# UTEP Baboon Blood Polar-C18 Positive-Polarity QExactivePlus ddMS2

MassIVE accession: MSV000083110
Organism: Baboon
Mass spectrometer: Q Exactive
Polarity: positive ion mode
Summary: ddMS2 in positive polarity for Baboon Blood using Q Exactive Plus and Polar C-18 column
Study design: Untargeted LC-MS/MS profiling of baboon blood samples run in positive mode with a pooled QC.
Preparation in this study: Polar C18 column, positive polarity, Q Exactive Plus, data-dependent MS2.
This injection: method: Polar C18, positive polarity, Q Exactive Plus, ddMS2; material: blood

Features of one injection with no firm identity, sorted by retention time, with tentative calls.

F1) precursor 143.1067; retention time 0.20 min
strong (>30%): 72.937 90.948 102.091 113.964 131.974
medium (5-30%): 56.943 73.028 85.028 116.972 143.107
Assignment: Ion C8H15O2+, likely [M+H]+ of C8H14O2; structure open. Some main peaks are unassigned, so the spectrum may be mixed.

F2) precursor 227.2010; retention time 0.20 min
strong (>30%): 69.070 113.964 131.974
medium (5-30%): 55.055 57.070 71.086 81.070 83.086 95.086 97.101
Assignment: Ion C14H27O2+, likely [M+H]+ of C14H26O2; structure open. Some main peaks are unassigned, so the spectrum may be mixed.

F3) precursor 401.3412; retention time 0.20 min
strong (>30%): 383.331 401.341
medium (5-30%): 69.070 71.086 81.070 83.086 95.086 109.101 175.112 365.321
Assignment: [M+H]+ of C27H44O2; probably 7-Oxocholesterol, CC(C)CCCC(C)C1CCC2C3C(=O)C=C4CC(O)CCC4(C)C3CCC12C or a near isomer. Estimated probability 0.75.
Chance of each structure for C27H44O2 [M+H]+: 7-Oxocholesterol, CC(C)CCCC(C)C1CCC2C3C(=O)C=C4CC(O)CCC4(C)C3CCC12C, p=0.44 | CC(C)CCCC(C)C1CCC2C3C(=O)C4OC45CCCCC5(C)C3CCC12C, p=0.06 | 7-Dehydrocholesterol 5,6-oxide, CC(C)CCCC(C)C1CCC2C3=CC4OC45CC(O)CCC5(C)C3CCC21C, p=0.04 | other, p=0.46
Peak formulas, by exact mass: m/z 69.070 C5H9+ | m/z 71.086 C5H11+ | m/z 81.070 C6H9+ | m/z 83.086 C6H11+ | m/z 95.086 C7H11+ | m/z 109.101 C8H13+ | m/z 175.112 C12H15O+ | m/z 365.321 C27H41+ (loss of 2 H2O) | m/z 383.331 C27H43O+ (loss of H2O) | m/z 401.341 C27H45O2+ (precursor)

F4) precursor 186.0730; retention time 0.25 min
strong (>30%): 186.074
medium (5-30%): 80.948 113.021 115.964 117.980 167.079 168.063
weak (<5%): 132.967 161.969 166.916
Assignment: Neutral losses: H2O to 168.063. No formula scored well. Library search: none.

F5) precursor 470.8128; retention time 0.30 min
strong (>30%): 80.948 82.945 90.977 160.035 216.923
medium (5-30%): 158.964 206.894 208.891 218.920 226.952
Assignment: Likely inorganic or metal-containing ion. Estimated probability 0.80.

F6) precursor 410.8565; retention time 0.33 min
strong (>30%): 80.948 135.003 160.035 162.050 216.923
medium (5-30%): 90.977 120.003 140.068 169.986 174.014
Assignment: Likely inorganic or metal-containing ion. This scan alone may not settle the call. Estimated probability 0.78.

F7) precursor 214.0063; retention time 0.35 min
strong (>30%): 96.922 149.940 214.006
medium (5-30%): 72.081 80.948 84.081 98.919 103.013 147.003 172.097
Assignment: No formula scored well. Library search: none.

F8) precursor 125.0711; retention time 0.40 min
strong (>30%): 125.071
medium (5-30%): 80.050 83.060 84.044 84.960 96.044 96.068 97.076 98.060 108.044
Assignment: Composition C6H9N2O+; not identified further. Estimated probability 1.00.
Peak formulas, by exact mass: m/z 80.050 C5H6N+ (loss of CH3NO) | m/z 83.060 C4H7N2+ (loss of C2H2O) | m/z 84.044 C4H6NO+ (loss of C2H3N) | m/z 96.044 C5H6NO+ (loss of CH3N) | m/z 97.076 C5H9N2+ (loss of CO) | m/z 98.060 C5H8NO+ (loss of HCN) | m/z 108.044 C6H6NO+ (loss of NH3) | m/z 125.071 C6H9N2O+ (precursor)

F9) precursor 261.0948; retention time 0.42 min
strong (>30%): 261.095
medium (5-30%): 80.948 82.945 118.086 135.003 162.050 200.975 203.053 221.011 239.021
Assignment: Low-mass fragments fit 118.086 C5H12NO2+. No formula scored well. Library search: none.

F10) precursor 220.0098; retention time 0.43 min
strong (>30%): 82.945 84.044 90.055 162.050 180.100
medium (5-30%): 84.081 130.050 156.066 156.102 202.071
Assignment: No formula scored well. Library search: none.

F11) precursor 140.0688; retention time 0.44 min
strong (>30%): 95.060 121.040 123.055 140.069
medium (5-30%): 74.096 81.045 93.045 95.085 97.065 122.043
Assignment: Low-mass fragments fit 97.065 C6H9O+, 95.060 C5H7N2+, 93.045 C5H5N2+, 81.045 C4H5N2+. No formula scored well. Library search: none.

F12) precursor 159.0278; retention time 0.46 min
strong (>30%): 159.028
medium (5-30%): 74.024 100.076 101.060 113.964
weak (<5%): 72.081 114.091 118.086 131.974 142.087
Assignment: Composition C5H4N4NaO+; not identified further. This ion alone may not settle the call.

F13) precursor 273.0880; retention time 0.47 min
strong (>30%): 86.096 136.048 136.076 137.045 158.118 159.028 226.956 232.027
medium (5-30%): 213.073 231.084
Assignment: Low-mass fragments fit 136.076 C8H10NO+. No formula scored well. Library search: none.

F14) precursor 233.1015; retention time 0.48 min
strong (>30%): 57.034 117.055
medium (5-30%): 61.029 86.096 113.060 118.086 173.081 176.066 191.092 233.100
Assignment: The ion at 117.055 would be the monomer if this is a proton-bound dimer. Low-mass fragments fit 117.055 C5H9O3+, 113.060 C6H9O2+, 86.096 C5H12N+, 61.029 C2H5O2+, 57.034 C3H5O+. No formula scored well. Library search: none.

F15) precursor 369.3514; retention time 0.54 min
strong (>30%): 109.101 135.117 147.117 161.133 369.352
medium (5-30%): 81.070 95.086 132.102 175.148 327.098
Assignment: Low-mass fragments fit 161.133 C12H17+, 147.117 C11H15+, 135.117 C10H15+, 132.102 C6H14NO2+, 109.101 C8H13+, 95.086 C7H11+, 81.070 C6H9+. No formula scored well. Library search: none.
